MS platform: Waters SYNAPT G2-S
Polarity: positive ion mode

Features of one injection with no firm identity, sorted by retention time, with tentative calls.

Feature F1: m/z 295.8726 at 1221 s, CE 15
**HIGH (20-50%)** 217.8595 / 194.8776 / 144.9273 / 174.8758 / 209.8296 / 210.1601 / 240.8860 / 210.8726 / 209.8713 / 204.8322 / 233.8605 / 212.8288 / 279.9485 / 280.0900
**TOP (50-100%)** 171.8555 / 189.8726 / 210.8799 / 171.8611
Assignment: Unknown. The spectrum may be mixed.

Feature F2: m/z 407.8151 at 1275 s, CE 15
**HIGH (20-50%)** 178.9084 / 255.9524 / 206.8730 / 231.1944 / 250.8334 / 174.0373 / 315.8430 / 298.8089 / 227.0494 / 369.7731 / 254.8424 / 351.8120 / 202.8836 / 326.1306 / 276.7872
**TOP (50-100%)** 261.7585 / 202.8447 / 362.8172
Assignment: Neutral losses: C6H10O4 to 261.7585. The spectrum may be mixed.

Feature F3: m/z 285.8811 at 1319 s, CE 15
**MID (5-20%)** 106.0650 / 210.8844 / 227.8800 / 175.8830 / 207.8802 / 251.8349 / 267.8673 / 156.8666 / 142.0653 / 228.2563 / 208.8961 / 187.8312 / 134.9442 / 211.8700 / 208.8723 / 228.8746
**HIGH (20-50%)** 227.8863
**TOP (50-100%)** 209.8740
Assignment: Unknown.

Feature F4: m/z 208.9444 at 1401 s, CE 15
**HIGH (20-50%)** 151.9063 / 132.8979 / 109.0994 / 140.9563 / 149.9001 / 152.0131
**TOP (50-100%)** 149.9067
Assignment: Reads as inorganic or metal-containing ion. A better scan would help confirm this.

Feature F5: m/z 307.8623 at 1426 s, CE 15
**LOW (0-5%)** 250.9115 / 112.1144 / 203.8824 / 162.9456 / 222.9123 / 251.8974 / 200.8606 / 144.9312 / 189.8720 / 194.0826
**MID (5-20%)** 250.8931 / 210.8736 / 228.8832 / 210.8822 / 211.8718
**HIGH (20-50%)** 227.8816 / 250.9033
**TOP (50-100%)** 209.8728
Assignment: Reads as inorganic or metal-containing ion. A better scan would help confirm this.

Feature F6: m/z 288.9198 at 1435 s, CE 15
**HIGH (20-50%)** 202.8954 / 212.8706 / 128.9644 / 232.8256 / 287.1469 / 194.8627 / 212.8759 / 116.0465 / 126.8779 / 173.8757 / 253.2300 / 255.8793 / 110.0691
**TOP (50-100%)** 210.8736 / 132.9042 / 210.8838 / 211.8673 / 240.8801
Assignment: Neutral losses: C6H6 to 210.8736.
